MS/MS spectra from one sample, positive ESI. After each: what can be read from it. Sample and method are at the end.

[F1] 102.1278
41.0387|10 C3H5+ loss of C3H11N
44.0495|12 C2H6N+ loss of C4H10
46.0649|49 C2H8N+ loss of C4H8
57.0695|24 C4H9+ loss of C2H7N
58.0652|100 C3H8N+ loss of C3H8
72.0806|12 C4H10N+ loss of C2H6
73.9358|4
73.9529|6
74.0965|86 C4H12N+ loss of C2H4
102.1273|64 C6H16N+ precursor
Call: Likely Triethylamine, CCN(CC)CC (C6H15N, [M+H]+). Class: Organonitrogen compounds. (p = 0.80).
Chance of each structure for C6H15N [M+H]+: Triethylamine, CCN(CC)CC 80% | something else 20%

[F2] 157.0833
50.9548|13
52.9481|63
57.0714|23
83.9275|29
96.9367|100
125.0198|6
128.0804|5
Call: Likely inorganic or metal-containing ion. (p = 0.80).

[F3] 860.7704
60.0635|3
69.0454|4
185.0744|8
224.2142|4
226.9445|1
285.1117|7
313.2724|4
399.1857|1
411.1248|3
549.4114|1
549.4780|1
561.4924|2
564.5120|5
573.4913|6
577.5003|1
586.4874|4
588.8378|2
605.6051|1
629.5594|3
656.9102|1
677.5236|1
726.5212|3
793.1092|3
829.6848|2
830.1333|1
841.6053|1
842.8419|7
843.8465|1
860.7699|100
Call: Ion formula probably C54H102NO6+.

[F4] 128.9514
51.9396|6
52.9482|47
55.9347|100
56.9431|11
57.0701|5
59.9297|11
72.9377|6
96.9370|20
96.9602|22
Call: Likely inorganic or metal-containing ion. (p = 0.80).

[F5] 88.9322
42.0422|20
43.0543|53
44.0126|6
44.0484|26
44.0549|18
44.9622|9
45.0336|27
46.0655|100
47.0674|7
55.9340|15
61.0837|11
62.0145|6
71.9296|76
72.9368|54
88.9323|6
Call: Probably not a sample metabolite as such: iron adduct ion, FeHO2+. (p = 0.97).

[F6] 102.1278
41.0391|9 C3H5+ loss of C3H11N
44.0501|20 C2H6N+ loss of C4H10
46.0653|36 C2H8N+ loss of C4H8
57.0696|8 C4H9+ loss of C2H7N
57.9351|9
58.0653|100 C3H8N+ loss of C3H8
72.0807|16 C4H10N+ loss of C2H6
74.0967|86 C4H12N+ loss of C2H4
102.1272|51 C6H16N+ precursor
Call: Likely Triethylamine, CCN(CC)CC (C6H15N, [M+H]+). Class: Organonitrogen compounds. (p = 0.80).
Chance of each structure for C6H15N [M+H]+: Triethylamine, CCN(CC)CC 80% | something else 20%

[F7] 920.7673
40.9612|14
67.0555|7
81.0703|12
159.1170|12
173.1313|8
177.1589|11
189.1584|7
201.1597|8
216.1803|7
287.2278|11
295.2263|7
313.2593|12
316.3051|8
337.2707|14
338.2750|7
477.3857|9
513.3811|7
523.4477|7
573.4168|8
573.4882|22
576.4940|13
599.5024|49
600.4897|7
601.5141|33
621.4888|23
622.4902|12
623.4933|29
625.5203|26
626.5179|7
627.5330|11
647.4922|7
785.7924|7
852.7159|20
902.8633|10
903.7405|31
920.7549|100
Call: The ion is C59H102NO6+.

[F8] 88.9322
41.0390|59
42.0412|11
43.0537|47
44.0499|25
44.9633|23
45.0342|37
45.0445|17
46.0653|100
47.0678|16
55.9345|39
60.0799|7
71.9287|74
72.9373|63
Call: Probably not a sample metabolite as such: iron adduct ion, FeHO2+. (p = 0.97).

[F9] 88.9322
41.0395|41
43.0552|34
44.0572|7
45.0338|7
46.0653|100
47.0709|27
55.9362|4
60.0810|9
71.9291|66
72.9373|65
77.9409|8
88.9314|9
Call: Probably not a sample metabolite as such: iron adduct ion, FeHO2+. (p = 0.97).

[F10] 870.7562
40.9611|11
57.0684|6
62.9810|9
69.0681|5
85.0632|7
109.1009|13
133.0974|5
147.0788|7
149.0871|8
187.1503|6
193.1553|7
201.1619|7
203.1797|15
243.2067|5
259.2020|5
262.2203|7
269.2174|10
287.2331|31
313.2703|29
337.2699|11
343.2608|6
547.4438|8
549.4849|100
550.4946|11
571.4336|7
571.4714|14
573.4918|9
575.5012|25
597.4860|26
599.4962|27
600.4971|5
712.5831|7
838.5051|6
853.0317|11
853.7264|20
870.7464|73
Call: Precursor loses NH3 to 853.7264. Fragments with one fitting formula: 109.1009 C8H13+.

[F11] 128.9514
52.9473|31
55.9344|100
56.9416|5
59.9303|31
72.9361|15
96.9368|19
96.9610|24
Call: Likely inorganic or metal-containing ion. (p = 0.80).

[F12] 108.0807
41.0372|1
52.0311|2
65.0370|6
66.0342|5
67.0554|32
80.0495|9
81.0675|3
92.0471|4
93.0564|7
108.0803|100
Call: Ion formula probably C7H10N+. This spectrum alone may not be enough to confirm it.

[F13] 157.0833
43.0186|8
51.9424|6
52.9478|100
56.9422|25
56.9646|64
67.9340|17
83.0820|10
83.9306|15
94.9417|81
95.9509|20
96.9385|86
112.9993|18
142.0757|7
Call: Likely inorganic or metal-containing ion. (p = 0.80).

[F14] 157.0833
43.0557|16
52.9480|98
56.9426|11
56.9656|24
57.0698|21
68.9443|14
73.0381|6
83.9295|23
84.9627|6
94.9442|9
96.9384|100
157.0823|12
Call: Likely inorganic or metal-containing ion. (p = 0.80).

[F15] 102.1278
41.0385|12 C3H5+ loss of C3H11N
44.0499|13 C2H6N+ loss of C4H10
46.0653|51 C2H8N+ loss of C4H8
58.0654|100 C3H8N+ loss of C3H8
72.0804|22 C4H10N+ loss of C2H6
74.0965|49 C4H12N+ loss of C2H4
87.0691|5
102.1271|63 C6H16N+ precursor
Call: Likely Triethylamine, CCN(CC)CC (C6H15N, [M+H]+). Class: Organonitrogen compounds. (p = 0.80).
Chance of each structure for C6H15N [M+H]+: Triethylamine, CCN(CC)CC 80% | something else 20%

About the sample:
Organism: Homo sapiens
Mass spectrometer: 6545 Q-TOF LC/MS
Data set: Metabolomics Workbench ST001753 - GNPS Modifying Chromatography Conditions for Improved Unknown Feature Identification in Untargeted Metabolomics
